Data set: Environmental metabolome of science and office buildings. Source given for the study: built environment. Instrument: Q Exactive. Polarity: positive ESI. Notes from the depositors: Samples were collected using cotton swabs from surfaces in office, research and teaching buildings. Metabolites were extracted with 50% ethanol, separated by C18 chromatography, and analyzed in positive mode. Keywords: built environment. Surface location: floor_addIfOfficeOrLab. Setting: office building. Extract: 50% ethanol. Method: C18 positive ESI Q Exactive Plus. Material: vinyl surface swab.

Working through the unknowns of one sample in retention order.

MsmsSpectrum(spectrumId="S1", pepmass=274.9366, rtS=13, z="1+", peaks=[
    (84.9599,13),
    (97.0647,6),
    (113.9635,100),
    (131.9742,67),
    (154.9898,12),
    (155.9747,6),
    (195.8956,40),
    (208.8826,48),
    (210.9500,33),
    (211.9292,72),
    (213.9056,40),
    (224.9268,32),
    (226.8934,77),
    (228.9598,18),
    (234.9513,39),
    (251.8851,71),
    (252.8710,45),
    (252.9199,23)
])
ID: Reads as inorganic or metal-containing ion. (p = 0.65)

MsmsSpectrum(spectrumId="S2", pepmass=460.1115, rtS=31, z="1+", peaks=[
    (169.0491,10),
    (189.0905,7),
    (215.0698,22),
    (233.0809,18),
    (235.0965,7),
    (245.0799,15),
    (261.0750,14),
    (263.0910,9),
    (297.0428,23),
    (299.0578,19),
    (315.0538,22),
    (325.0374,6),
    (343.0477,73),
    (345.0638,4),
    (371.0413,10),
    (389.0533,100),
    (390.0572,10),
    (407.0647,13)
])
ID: Tentative formulas, best first: C17H23N3O10P+ (94% of fragment height).

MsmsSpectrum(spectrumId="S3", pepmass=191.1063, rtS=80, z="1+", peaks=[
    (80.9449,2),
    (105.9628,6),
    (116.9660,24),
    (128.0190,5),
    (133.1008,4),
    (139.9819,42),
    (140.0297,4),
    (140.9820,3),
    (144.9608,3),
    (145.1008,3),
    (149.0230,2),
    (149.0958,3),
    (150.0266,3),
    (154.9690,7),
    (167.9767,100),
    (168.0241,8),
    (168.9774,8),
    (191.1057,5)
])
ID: Tentative composition C12H15O2+. The call may need more than this one scan. Some main peaks are unassigned, so the spectrum may be mixed.

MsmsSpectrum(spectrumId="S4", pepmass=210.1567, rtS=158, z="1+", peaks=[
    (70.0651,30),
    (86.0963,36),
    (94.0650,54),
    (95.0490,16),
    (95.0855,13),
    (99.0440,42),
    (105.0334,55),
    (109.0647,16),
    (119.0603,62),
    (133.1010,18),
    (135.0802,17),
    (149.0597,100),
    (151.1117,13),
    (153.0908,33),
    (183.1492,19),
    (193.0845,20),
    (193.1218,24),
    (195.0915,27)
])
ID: By mass alone: 86.0963 C5H12N+, 70.0651 C4H8N+.

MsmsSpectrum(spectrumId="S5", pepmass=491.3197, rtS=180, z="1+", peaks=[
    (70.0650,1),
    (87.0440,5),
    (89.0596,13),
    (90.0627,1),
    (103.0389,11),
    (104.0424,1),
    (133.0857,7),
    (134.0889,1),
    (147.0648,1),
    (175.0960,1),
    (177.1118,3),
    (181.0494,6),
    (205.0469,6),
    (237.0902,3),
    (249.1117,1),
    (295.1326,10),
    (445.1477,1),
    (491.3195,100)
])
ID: C24H44N4NaO5+; most likely C24H44N4O5 as [M+Na]+. No structure assigned. Class: Lactams. Another ion of the same compound would help confirm this. (p = 0.85).
Peak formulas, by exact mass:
491.3195 precursor
237.0902 C16H13O2+
205.0469 C9H10NaO4+
181.0494 C9H9O4+
103.0389 C4H7O3+
87.0440 C4H7O2+
70.0650 C4H8N+

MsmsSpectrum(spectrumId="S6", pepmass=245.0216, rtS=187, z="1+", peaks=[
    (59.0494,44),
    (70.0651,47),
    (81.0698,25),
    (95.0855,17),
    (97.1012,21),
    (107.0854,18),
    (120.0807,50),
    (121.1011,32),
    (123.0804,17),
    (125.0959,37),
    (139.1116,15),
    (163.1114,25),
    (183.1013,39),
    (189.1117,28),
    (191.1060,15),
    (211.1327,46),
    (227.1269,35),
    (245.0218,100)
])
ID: By mass alone: 81.0698 C6H9+, 70.0651 C4H8N+, 59.0494 C3H7O+.

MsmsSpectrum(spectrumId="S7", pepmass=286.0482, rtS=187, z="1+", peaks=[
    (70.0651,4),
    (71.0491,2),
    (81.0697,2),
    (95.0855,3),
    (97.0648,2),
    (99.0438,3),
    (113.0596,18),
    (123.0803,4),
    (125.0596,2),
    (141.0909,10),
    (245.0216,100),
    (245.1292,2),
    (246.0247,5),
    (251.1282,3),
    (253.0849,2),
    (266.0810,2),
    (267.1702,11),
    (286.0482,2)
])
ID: By mass alone: 113.0596 C6H9O2+.

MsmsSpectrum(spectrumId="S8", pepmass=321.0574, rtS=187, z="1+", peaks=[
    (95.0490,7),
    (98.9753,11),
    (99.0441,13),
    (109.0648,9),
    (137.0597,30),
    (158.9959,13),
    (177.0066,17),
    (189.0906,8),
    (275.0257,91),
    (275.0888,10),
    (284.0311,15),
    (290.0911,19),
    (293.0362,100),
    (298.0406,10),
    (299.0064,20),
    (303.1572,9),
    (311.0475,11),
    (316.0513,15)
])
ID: By mass alone: 137.0597 C8H9O2+, 109.0648 C7H9O+, 99.0441 C5H7O2+, 95.0490 C6H7O+.

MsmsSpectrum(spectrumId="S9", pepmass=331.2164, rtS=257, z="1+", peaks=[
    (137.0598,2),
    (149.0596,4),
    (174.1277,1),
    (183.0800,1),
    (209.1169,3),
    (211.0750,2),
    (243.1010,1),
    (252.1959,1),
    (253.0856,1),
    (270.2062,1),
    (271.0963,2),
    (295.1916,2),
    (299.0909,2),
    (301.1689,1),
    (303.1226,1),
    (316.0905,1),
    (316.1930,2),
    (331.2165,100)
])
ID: By mass alone: 174.1277 C12H16N+.

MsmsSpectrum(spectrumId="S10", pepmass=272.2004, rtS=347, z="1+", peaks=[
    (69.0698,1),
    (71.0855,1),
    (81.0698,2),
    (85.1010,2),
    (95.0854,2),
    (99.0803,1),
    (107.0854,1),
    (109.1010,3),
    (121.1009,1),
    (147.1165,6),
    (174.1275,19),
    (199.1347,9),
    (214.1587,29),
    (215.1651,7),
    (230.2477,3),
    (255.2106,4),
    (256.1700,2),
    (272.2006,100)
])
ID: Tentative composition C18H26NO+. (p = 0.84).
Peak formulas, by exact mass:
272.2006 precursor
256.1700 C17H22NO+
214.1587 C15H20N+
199.1347 C14H17N+•
174.1275 C12H16N+
147.1165 C11H15+
121.1009 C9H13+
109.1010 C8H13+
107.0854 C8H11+
99.0803 C6H11O+
95.0854 C7H11+
85.1010 C6H13+
81.0698 C6H9+
71.0855 C5H11+
69.0698 C5H9+

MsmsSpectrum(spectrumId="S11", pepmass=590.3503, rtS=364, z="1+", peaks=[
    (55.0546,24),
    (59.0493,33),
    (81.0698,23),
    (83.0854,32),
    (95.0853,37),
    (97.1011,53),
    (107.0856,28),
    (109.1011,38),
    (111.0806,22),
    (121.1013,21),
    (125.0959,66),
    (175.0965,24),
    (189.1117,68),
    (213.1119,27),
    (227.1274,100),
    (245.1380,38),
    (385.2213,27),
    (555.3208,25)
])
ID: By mass alone: 125.0959 C8H13O+, 121.1013 C9H13+, 111.0806 C7H11O+, 109.1011 C8H13+, 107.0856 C8H11+, 97.1011 C7H13+, 95.0853 C7H11+, 83.0854 C6H11+, 81.0698 C6H9+, 59.0493 C3H7O+, 55.0546 C4H7+.

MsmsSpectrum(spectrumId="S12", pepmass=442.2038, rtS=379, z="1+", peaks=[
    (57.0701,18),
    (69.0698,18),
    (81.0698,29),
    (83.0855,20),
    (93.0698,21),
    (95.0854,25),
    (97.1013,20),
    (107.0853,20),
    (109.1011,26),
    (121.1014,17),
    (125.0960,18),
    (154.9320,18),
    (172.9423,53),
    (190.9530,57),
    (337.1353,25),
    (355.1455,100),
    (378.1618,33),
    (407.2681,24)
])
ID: By mass alone: 125.0960 C8H13O+, 121.1014 C9H13+, 109.1011 C8H13+, 107.0853 C8H11+, 97.1013 C7H13+, 95.0854 C7H11+, 93.0698 C7H9+, 83.0855 C6H11+, 81.0698 C6H9+, 69.0698 C5H9+, 57.0701 C4H9+.

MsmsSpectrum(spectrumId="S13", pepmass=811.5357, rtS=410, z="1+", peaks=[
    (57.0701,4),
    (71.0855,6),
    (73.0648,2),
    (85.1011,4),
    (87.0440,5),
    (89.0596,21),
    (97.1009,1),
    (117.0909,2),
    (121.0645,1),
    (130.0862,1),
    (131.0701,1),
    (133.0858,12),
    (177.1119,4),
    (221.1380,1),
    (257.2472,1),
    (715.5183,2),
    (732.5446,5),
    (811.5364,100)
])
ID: Tentative composition C39H80NaO15+. Another ion of the same compound would help confirm this. (p = 0.59).
Peak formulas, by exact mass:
811.5364 precursor
715.5183 C36H75O13+
257.2472 C16H33O2+
221.1380 C10H21O5+
177.1119 C8H17O4+
133.0858 C6H13O3+
131.0701 C6H11O3+
121.0645 C8H9O+
117.0909 C6H13O2+
97.1009 C7H13+
89.0596 C4H9O2+
87.0440 C4H7O2+
85.1011 C6H13+
73.0648 C4H9O+
71.0855 C5H11+
57.0701 C4H9+

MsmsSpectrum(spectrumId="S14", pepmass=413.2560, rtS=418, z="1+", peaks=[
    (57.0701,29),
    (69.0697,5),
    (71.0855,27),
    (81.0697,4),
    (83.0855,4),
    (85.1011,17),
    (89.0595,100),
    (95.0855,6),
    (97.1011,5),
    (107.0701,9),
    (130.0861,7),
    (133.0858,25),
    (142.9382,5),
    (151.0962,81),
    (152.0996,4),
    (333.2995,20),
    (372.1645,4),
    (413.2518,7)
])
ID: Tentatively 2-[2-(2-tridecoxyethoxy)ethoxy]ethyl hydrogen sulfate, CCCCCCCCCCCCCOCCOCCOCCOS(=O)(=O)O or a related isomer (C19H40O7S, [M+H]+). Class: Organic sulfuric acids and derivatives. (p = 0.66).
Peak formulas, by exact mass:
413.2518 precursor
333.2995 C19H41O4+
151.0962 C6H15O4+
133.0858 C6H13O3+
107.0701 C4H11O3+
97.1011 C7H13+
95.0855 C7H11+
89.0595 C4H9O2+
85.1011 C6H13+
83.0855 C6H11+
81.0697 C6H9+
71.0855 C5H11+
69.0697 C5H9+
57.0701 C4H9+
Possible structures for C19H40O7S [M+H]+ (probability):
2-[2-(2-tridecoxyethoxy)ethoxy]ethyl hydrogen sulfate, CCCCCCCCCCCCCOCCOCCOCCOS(=O)(=O)O 0.66
none of these 0.34

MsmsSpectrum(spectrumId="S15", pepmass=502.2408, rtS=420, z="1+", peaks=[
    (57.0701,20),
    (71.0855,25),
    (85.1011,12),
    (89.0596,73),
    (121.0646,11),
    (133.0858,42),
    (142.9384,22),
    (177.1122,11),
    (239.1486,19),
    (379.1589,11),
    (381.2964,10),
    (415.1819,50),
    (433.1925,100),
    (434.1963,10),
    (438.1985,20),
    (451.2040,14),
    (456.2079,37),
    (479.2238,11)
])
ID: By mass alone: 133.0858 C6H13O3+, 121.0646 C8H9O+, 89.0596 C4H9O2+, 85.1011 C6H13+, 71.0855 C5H11+, 57.0701 C4H9+. Tentative formulas, best first: C20H41NO11P+ (70% of fragment height).
